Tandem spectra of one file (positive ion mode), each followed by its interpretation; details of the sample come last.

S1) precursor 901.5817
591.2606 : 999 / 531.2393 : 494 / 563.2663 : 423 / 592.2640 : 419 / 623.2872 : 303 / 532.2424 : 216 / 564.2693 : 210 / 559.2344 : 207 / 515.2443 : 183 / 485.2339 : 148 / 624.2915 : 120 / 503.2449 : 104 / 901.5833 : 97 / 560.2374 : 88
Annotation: Likely formula C56H76N4O6 ([M+H]+, ion C56H77N4O6+). Estimated probability 0.74. tR 375 s.
Structure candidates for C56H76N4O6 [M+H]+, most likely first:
- C=CC1=C(C)C2=NC1=CC1=NC(=CC3=C(C)C4=C(O)C(OC)(C(=O)OC)C(=C5NC(=C2)C(C)C5CCC(=O)OCC=C(C)CCCC(C)CCCC(C)CCCC(C)C)C4=N3)C(CC)=C1C (0.19)
- something else (0.81)
Peaks:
- 901.5833 C56H77N4O6+ precursor
- 623.2872 C36H39N4O6+
- 591.2606 C35H35N4O5+
- 563.2663 C34H35N4O4+
- 559.2344 C34H31N4O4+
- 531.2393 C33H31N4O3+

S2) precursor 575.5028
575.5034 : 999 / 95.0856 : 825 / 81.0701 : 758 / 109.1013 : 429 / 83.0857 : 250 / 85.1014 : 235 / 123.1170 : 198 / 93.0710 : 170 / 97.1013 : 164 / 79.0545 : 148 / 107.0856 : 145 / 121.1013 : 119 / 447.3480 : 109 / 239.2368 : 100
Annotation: Ion formula probably C37H67O4+. tR 370 s.
Peaks:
- 575.5034 C37H67O4+ precursor
- 447.3480 C28H47O4+
- 239.2368 C16H31O+
- 123.1170 C9H15+
- 121.1013 C9H13+
- 109.1013 C8H13+
- 107.0856 C8H11+
- 97.1013 C7H13+
- 95.0856 C7H11+
- 85.1014 C6H13+
- 83.0857 C6H11+
- 81.0701 C6H9+
- 79.0545 C6H7+

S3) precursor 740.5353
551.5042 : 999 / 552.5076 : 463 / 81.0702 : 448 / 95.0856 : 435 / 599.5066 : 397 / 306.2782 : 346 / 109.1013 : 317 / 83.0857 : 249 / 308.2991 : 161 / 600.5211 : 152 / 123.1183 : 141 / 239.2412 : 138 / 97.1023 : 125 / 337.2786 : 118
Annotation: Ion formula probably C41H74NO10+. This scan alone may not settle the call. Estimated probability 0.57. tR 376 s.
Peaks:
- 600.5211 C35H70NO6+
- 599.5066 C39H67O4+
- 551.5042 C35H67O4+
- 306.2782 C20H36NO+
- 109.1013 C8H13+
- 95.0856 C7H11+
- 83.0857 C6H11+
- 81.0702 C6H9+

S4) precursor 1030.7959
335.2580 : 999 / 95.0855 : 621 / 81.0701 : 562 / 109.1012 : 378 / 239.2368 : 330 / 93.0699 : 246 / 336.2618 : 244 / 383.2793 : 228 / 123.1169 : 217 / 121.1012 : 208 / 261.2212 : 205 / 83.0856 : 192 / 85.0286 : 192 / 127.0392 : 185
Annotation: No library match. No formula scored well. Fragments with one fitting formula: 127.0392 C6H7O3+, 123.1169 C9H15+, 121.1012 C9H13+, 109.1012 C8H13+, 95.0855 C7H11+, 93.0699 C7H9+, 85.0286 C4H5O2+, 83.0856 C6H11+, 81.0701 C6H9+. tR 381 s.

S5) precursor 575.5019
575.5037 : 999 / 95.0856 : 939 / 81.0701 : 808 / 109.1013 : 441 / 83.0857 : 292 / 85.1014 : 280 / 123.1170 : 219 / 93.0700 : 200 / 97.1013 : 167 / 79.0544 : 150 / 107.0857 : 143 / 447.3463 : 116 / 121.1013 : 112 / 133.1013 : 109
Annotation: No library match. Candidate ion formulas, none certain: C37H67O4+ 0.62. Under C37H67O4+: assigned ions: 447.3463 C28H47O4+, 133.1013 C10H13+, 123.1170 C9H15+, 121.1013 C9H13+, 109.1013 C8H13+, 107.0857 C8H11+, 97.1013 C7H13+, 95.0856 C7H11+, 93.0700 C7H9+, 85.1014 C6H13+, 83.0857 C6H11+, 81.0701 C6H9+, 79.0544 C6H7+. tR 364 s.

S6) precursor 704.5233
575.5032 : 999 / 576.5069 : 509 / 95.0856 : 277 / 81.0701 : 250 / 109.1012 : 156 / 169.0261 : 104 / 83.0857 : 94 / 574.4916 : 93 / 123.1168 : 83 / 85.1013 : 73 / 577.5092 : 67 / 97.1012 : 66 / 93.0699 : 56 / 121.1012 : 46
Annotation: [M+NH4]+ of C38H71O8P; a weak lead is CCCCCC=CCC=CCCCCCCCC(=O)OC(COC(=O)CCCCCCCCCCCCCCC)COP(=O)(O)OC or something close to it. Estimated probability 0.54. tR 383 s.
Structure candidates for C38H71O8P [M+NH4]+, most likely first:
- CCCCCC=CCC=CCCCCCCCC(=O)OC(COC(=O)CCCCCCCCCCCCCCC)COP(=O)(O)OC (0.54)
- CCCCCC=CCC=CCCCCCCCC(=O)OCC(COP(=O)(O)OC)OC(=O)CCCCCCCCCCCCCCC (in silico) (0.04)
- CCCCCC=CCCCCCCCC(=O)OCC(COP(=O)(O)OC)OC(=O)CCCCCCCC=CCCCCCCCCC (0.03)
- something else (0.39)
Peaks:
- 575.5032 C37H67O4+
- 169.0261 C4H10O5P+
- 123.1168 C9H15+
- 121.1012 C9H13+
- 109.1012 C8H13+
- 97.1012 C7H13+
- 95.0856 C7H11+
- 93.0699 C7H9+
- 85.1013 C6H13+
- 83.0857 C6H11+
- 81.0701 C6H9+

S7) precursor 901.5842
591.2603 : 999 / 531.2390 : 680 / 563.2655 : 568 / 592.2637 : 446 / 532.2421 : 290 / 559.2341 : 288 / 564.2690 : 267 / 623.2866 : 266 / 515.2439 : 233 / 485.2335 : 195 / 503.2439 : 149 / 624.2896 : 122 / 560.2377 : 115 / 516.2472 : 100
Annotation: Likely formula C56H76N4O6 ([M+H]+, ion C56H77N4O6+). Estimated probability 0.74. tR 381 s.
Structure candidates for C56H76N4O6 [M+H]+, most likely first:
- C=CC1=C(C)C2=NC1=CC1=NC(=CC3=C(C)C4=C(O)C(OC)(C(=O)OC)C(=C5NC(=C2)C(C)C5CCC(=O)OCC=C(C)CCCC(C)CCCC(C)CCCC(C)C)C4=N3)C(CC)=C1C (0.19)
- something else (0.81)
Peaks:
- 623.2866 C36H39N4O6+
- 591.2603 C35H35N4O5+
- 563.2655 C34H35N4O4+
- 559.2341 C34H31N4O4+
- 531.2390 C33H31N4O3+

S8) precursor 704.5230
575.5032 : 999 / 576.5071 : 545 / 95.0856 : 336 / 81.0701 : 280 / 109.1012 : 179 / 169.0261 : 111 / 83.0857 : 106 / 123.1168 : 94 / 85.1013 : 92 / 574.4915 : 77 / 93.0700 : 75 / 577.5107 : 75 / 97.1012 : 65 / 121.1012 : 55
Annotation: Likely formula C38H71O8P ([M+NH4]+, ion C38H75NO8P+). Estimated probability 0.97. tR 377 s.
Structure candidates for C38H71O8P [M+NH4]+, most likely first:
- CCCCCC=CCC=CCCCCCCCC(=O)OC(COC(=O)CCCCCCCCCCCCCCC)COP(=O)(O)OC (0.30)
- CCCCCC=CCC=CCCCCCCCC(=O)OCC(COP(=O)(O)OC)OC(=O)CCCCCCCCCCCCCCC (in silico) (0.04)
- something else (0.66)
Peaks:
- 575.5032 C37H67O4+
- 169.0261 C4H10O5P+
- 123.1168 C9H15+
- 121.1012 C9H13+
- 109.1012 C8H13+
- 97.1012 C7H13+
- 95.0856 C7H11+
- 93.0700 C7H9+
- 85.1013 C6H13+
- 83.0857 C6H11+
- 81.0701 C6H9+

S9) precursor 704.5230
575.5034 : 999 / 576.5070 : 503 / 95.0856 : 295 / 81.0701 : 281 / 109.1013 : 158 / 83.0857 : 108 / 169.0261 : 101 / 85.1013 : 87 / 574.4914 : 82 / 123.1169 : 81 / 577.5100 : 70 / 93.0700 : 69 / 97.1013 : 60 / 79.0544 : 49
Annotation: Likely formula C38H71O8P ([M+NH4]+, ion C38H75NO8P+). Estimated probability 0.97. tR 365 s.
Structure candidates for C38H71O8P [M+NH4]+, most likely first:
- CCCCCC=CCC=CCCCCCCCC(=O)OC(COC(=O)CCCCCCCCCCCCCCC)COP(=O)(O)OC (0.30)
- CCCCCC=CCC=CCCCCCCCC(=O)OCC(COP(=O)(O)OC)OC(=O)CCCCCCCCCCCCCCC (in silico) (0.04)
- something else (0.66)
Peaks:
- 575.5034 C37H67O4+
- 169.0261 C4H10O5P+
- 123.1169 C9H15+
- 109.1013 C8H13+
- 97.1013 C7H13+
- 95.0856 C7H11+
- 93.0700 C7H9+
- 85.1013 C6H13+
- 83.0857 C6H11+
- 81.0701 C6H9+
- 79.0544 C6H7+

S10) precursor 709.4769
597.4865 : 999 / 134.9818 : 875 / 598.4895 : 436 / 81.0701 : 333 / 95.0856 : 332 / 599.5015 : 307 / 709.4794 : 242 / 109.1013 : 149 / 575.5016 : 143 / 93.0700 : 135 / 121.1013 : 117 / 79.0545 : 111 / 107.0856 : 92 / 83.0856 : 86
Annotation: Ion formula C38H71NaO8P+; adduct and structure open. Estimated probability 0.94. tR 368 s.
Peaks:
- 709.4794 C38H71NaO8P+ precursor
- 599.5015 C37H68NaO4+
- 134.9818 CH5NaO4P+
- 121.1013 C9H13+
- 109.1013 C8H13+
- 107.0856 C8H11+
- 95.0856 C7H11+
- 93.0700 C7H9+
- 83.0856 C6H11+
- 81.0701 C6H9+
- 79.0545 C6H7+

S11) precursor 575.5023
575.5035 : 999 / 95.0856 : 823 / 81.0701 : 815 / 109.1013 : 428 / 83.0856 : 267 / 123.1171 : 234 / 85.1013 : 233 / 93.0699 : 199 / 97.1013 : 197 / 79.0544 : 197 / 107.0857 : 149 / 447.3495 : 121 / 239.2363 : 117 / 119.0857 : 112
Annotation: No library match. Candidate ion formulas, none certain: C37H67O4+ 0.49. Fragments with one fitting formula: 123.1171 C9H15+, 119.0857 C9H11+, 109.1013 C8H13+, 107.0857 C8H11+, 97.1013 C7H13+, 95.0856 C7H11+, 93.0699 C7H9+, 85.1013 C6H13+, 83.0856 C6H11+, 81.0701 C6H9+, 79.0544 C6H7+. tR 382 s.

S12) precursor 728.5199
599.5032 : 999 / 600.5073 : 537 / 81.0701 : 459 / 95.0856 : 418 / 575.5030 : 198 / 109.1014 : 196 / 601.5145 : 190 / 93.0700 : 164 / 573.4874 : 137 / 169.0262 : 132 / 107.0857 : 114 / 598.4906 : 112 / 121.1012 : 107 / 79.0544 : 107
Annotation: [M+NH4]+ of C40H71O8P; probably CCCCCC=CCC=CCCCCCCCC(=O)OCC(COP(=O)(O)OC)OC(=O)CCCCCCCC=CCC=CCCCCC or a near isomer. Estimated probability 0.71. tR 380 s.
Structure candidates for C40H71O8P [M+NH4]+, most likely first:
- CCCCCC=CCC=CCCCCCCCC(=O)OCC(COP(=O)(O)OC)OC(=O)CCCCCCCC=CCC=CCCCCC (0.71)
- CCC=CCC=CCC=CCCCCCCCCCC(=O)OC(COC(=O)CCCCCCCC=CCCCCCC)COP(=O)(O)OC (0.03)
- something else (0.26)
Peaks:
- 599.5032 C39H67O4+
- 575.5030 C37H67O4+
- 573.4874 C37H65O4+
- 169.0262 C4H10O5P+
- 121.1012 C9H13+
- 109.1014 C8H13+
- 107.0857 C8H11+
- 95.0856 C7H11+
- 93.0700 C7H9+
- 81.0701 C6H9+
- 79.0544 C6H7+

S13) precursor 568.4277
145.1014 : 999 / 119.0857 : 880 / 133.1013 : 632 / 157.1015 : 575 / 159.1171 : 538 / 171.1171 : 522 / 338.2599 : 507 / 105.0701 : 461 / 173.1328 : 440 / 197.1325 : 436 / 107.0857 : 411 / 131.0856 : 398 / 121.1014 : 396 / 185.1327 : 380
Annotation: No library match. Candidate ion formulas, none certain: C36H59NO2P+ 0.15. Fragments with one fitting formula: 173.1328 C13H17+, 171.1171 C13H15+, 159.1171 C12H15+, 157.1015 C12H13+, 145.1014 C11H13+, 133.1013 C10H13+, 131.0856 C10H11+, 121.1014 C9H13+, 119.0857 C9H11+, 107.0857 C8H11+, 105.0701 C8H9+. tR 368 s.

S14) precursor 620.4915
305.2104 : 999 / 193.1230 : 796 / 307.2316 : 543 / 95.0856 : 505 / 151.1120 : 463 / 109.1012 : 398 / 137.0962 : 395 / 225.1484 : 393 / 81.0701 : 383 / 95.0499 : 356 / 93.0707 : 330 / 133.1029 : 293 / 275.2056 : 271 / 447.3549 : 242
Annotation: Ion formula probably C37H66NO6+. This scan alone may not settle the call. Estimated probability 0.78. tR 375 s.
Peaks:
- 305.2104 C19H29O3+
- 225.1484 C13H21O3+
- 193.1230 C12H17O2+
- 151.1120 C10H15O+
- 137.0962 C9H13O+
- 109.1012 C8H13+
- 95.0856 C7H11+
- 95.0499 C6H7O+
- 93.0707 C7H9+
- 81.0701 C6H9+

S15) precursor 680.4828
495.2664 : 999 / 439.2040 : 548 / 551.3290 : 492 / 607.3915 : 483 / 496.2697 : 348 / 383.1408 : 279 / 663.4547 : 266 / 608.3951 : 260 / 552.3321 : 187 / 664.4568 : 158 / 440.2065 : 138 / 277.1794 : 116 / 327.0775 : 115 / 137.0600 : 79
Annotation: Likely Tris(2,4-di-tert-butylphenyl)phosphate, CC(C)(C)c1ccc(OP(=O)(Oc2ccc(C(C)(C)C)cc2C(C)(C)C)Oc2ccc(C(C)(C)C)cc2C(C)(C)C)c(C(C)(C)C)c1 (C42H63O4P, [M+NH4]+). Estimated probability 0.84. tR 367 s.
Structure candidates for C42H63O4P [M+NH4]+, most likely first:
- Tris(2,4-di-tert-butylphenyl)phosphate, CC(C)(C)c1ccc(OP(=O)(Oc2ccc(C(C)(C)C)cc2C(C)(C)C)Oc2ccc(C(C)(C)C)cc2C(C)(C)C)c(C(C)(C)C)c1 (0.84)
- something else (0.16)
Peaks:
- 663.4547 C42H64O4P+
- 607.3915 C38H56O4P+
- 551.3290 C34H48O4P+
- 495.2664 C30H40O4P+
- 439.2040 C26H32O4P+
- 383.1408 C22H24O4P+
- 327.0775 C18H16O4P+

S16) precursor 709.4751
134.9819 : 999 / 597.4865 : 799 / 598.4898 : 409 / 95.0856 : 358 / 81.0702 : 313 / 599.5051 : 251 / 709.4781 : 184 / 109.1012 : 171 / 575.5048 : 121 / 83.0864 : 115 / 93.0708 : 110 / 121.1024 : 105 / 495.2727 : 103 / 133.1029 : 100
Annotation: Likely formula C38H71O8P ([M+Na]+, ion C38H71NaO8P+). Class: Glycerophospholipids. Estimated probability 0.94. tR 379 s.
Structure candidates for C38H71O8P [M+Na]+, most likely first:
- CCCCCC=CCC=CCCCCCCCC(=O)OC(COC(=O)CCCCCCCCCCCCCCC)COP(=O)(O)OC (0.18)
- CCCCCCC=CCC=CCCCCCCCC(=O)OC(COC(=O)CCCCCCCCCCCCCC)COP(=O)(O)OC (0.04)
- CCCCC=CCC=CCCCCCCCC(=O)OC(COC(=O)CCCCCCCCCCCCCCCC)COP(=O)(O)OC (0.03)
- CCCCCC=CCC=CCCCCCCCCCC(=O)OC(COC(=O)CCCCCCCCCCCCC)COP(=O)(O)OC (0.03)
- CCCCCC=CCC=CCCCCCCCC(=O)OCC(COP(=O)(O)OC)OC(=O)CCCCCCCCCCCCCCC (in silico) (0.03)
- something else (0.69)
Peaks:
- 709.4781 C38H71NaO8P+ precursor
- 575.5048 C37H67O4+
- 134.9819 CH5NaO4P+
- 109.1012 C8H13+
- 95.0856 C7H11+
- 93.0708 C7H9+
- 83.0864 C6H11+
- 81.0702 C6H9+

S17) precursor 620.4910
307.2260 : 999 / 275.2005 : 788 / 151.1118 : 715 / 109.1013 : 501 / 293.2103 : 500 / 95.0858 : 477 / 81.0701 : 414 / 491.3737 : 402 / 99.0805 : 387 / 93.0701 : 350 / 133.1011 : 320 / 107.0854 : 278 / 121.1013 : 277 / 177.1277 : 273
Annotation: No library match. Candidate ion formulas, none certain: C34H70NO6S+ 0.22; C37H66NO6+ 0.20. Fragments with one fitting formula: 151.1118 C10H15O+, 133.1011 C10H13+, 121.1013 C9H13+, 109.1013 C8H13+, 107.0854 C8H11+, 99.0805 C6H11O+, 95.0858 C7H11+, 93.0701 C7H9+, 81.0701 C6H9+. tR 364 s.

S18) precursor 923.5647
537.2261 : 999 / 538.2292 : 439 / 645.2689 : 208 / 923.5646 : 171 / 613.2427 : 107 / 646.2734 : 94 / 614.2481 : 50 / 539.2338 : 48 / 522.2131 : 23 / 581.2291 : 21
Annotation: Ion formula probably C56H76N4NaO6+. This ion alone may not settle the call. Estimated probability 0.72. tR 384 s.
Peaks:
- 923.5646 C56H76N4NaO6+ precursor
- 613.2427 C35H34N4NaO5+

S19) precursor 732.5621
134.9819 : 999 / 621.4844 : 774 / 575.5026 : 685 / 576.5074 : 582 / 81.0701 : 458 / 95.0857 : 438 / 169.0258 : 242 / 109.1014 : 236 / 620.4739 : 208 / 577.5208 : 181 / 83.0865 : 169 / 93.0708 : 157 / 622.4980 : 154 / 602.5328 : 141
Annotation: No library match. No formula scored well. Fragments with one fitting formula: 109.1014 C8H13+, 95.0857 C7H11+, 81.0701 C6H9+. tR 376 s.

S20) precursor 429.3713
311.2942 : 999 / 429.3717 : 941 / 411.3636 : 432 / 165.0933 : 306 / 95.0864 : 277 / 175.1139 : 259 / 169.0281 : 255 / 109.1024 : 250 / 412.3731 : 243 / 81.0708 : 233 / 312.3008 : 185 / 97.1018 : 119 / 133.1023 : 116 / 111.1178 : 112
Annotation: Ion formula probably C29H49O2+. Estimated probability 0.53. tR 378 s.
Peaks:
- 429.3717 C29H49O2+ precursor
- 411.3636 C29H47O+
- 311.2942 C20H39O2+
- 111.1178 C8H15+
- 97.1018 C7H13+
- 95.0864 C7H11+
- 81.0708 C6H9+

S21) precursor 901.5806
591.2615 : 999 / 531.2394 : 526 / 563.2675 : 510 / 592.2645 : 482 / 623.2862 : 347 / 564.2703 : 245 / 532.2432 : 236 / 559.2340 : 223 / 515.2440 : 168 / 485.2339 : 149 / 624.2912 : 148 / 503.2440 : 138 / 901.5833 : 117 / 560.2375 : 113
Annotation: Ion formula probably C56H77N4O6+. This scan alone may not settle the call. Estimated probability 0.71. tR 369 s.
Structure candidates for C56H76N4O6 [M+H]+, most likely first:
- C=CC1=C(C)C2=NC1=CC1=NC(=CC3=C(C)C4=C(O)C(OC)(C(=O)OC)C(=C5NC(=C2)C(C)C5CCC(=O)OCC=C(C)CCCC(C)CCCC(C)CCCC(C)C)C4=N3)C(CC)=C1C (0.12)
- something else (0.88)
Peaks:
- 901.5833 C56H77N4O6+ precursor
- 623.2862 C36H39N4O6+
- 591.2615 C35H35N4O5+
- 563.2675 C34H35N4O4+
- 559.2340 C34H31N4O4+
- 531.2394 C33H31N4O3+

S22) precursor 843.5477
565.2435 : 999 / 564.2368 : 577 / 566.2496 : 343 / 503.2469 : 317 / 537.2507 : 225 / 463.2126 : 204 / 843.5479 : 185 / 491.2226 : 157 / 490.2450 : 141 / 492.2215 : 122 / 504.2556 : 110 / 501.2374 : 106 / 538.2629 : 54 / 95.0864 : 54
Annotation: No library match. No formula scored well. Fragments with one fitting formula: 95.0864 C7H11+. tR 364 s.

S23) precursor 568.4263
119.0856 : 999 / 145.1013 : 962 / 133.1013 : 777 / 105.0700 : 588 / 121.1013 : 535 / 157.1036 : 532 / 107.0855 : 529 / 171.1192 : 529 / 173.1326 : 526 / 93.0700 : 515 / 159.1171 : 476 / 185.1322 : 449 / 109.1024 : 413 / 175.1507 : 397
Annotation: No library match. Candidate ion formulas, none certain: C38H54N3O+ 0.10. Fragments with one fitting formula: 173.1326 C13H17+, 159.1171 C12H15+, 145.1013 C11H13+, 133.1013 C10H13+, 121.1013 C9H13+, 119.0856 C9H11+, 107.0855 C8H11+, 105.0700 C8H9+, 93.0700 C7H9+. tR 374 s.

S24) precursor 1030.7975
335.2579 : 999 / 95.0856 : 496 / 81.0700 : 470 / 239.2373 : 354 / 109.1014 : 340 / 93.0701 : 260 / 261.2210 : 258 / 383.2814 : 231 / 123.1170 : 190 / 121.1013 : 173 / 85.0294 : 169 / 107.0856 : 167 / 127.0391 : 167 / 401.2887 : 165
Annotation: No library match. No formula scored well. Fragments with one fitting formula: 127.0391 C6H7O3+, 123.1170 C9H15+, 121.1013 C9H13+, 109.1014 C8H13+, 107.0856 C8H11+, 95.0856 C7H11+, 93.0701 C7H9+, 81.0700 C6H9+. tR 374 s.

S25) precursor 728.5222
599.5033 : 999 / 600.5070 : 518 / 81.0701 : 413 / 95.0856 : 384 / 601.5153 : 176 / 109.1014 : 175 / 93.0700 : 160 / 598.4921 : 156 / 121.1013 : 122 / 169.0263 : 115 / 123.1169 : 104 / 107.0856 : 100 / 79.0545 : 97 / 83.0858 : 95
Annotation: Ion formula probably C40H75NO8P+. Estimated probability 0.79. tR 367 s.
Peaks:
- 599.5033 C39H67O4+
- 169.0263 C4H10O5P+
- 123.1169 C9H15+
- 121.1013 C9H13+
- 109.1014 C8H13+
- 107.0856 C8H11+
- 95.0856 C7H11+
- 93.0700 C7H9+
- 83.0858 C6H11+
- 81.0701 C6H9+
- 79.0545 C6H7+

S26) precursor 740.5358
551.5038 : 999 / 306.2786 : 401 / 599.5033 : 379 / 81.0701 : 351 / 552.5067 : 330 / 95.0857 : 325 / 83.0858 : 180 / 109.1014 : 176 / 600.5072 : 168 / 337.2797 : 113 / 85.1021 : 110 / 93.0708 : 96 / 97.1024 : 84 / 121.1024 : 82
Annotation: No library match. No formula scored well. Fragments with one fitting formula: 109.1014 C8H13+, 95.0857 C7H11+, 93.0708 C7H9+, 83.0858 C6H11+, 81.0701 C6H9+. tR 369 s.

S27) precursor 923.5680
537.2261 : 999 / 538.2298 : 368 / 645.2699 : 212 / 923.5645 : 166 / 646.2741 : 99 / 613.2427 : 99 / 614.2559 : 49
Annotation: Ion formula probably C56H76N4NaO6+. This ion alone may not settle the call. Estimated probability 0.71. tR 379 s.
Peaks:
- 923.5645 C56H76N4NaO6+ precursor
- 614.2559 C39H36NO6+
- 613.2427 C35H34N4NaO5+

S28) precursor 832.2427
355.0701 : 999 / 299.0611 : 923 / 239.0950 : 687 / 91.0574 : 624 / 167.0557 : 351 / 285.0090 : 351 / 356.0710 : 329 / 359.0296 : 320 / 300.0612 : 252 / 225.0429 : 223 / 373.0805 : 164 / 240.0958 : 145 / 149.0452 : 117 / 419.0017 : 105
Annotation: Likely siloxane background ion. Estimated probability 0.95. tR 382 s.

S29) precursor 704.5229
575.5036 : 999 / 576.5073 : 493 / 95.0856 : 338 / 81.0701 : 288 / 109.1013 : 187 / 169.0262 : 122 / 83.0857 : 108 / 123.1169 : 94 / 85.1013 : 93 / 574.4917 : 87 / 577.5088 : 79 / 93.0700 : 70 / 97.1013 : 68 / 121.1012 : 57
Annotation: Likely formula C38H71O8P ([M+NH4]+, ion C38H75NO8P+). Estimated probability 0.97. tR 371 s.
Structure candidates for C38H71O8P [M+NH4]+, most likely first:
- CCCCCC=CCC=CCCCCCCCC(=O)OC(COC(=O)CCCCCCCCCCCCCCC)COP(=O)(O)OC (0.30)
- CCCCCC=CCC=CCCCCCCCC(=O)OCC(COP(=O)(O)OC)OC(=O)CCCCCCCCCCCCCCC (in silico) (0.04)
- something else (0.66)
Peaks:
- 575.5036 C37H67O4+
- 169.0262 C4H10O5P+
- 123.1169 C9H15+
- 121.1012 C9H13+
- 109.1013 C8H13+
- 97.1013 C7H13+
- 95.0856 C7H11+
- 93.0700 C7H9+
- 85.1013 C6H13+
- 83.0857 C6H11+
- 81.0701 C6H9+

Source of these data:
Source: Zea mays
MS platform: Q-Exactive
Study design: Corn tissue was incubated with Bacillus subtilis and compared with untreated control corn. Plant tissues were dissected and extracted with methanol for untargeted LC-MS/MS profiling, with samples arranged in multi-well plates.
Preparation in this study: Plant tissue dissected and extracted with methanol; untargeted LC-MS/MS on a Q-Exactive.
Material: corn plant tissue
Extract: methanol
Treatment: untreated control
Title: Corn-Bacillus Interaction V
